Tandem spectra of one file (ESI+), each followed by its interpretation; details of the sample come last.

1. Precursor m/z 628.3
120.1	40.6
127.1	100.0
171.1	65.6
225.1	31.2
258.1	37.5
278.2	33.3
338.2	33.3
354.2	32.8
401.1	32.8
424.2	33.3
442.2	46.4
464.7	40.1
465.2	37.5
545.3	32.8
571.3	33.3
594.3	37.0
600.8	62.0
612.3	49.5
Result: Ion formula probably C30H42N7O8+. This spectrum alone may not be enough to confirm it. Confidence 0.58. It comes off at 232 s.

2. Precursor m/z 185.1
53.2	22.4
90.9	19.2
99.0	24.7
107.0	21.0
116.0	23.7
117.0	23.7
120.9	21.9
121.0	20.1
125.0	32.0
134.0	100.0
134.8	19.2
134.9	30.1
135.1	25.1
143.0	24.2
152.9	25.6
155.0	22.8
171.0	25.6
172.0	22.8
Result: Ion formula probably C10H17O3+. This spectrum alone may not be enough to confirm it. It comes off at 273 s.

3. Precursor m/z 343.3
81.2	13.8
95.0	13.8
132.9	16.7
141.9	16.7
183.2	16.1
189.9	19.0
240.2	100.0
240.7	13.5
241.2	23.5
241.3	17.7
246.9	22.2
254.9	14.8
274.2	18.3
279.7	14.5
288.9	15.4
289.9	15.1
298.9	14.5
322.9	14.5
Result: The ion is C19H39N2O3+. This scan alone may not settle the call. It comes off at 333 s.

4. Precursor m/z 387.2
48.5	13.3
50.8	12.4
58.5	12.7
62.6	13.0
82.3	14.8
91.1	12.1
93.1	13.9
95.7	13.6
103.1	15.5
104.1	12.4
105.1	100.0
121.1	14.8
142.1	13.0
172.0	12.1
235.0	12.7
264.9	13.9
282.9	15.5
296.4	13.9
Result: Ion formula probably C22H27O6+. This scan alone may not settle the call. It comes off at 352 s.

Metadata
Species named by the depositors: Actinomyces
Instrument: maXis
Title: ICBG Stuffs Upload
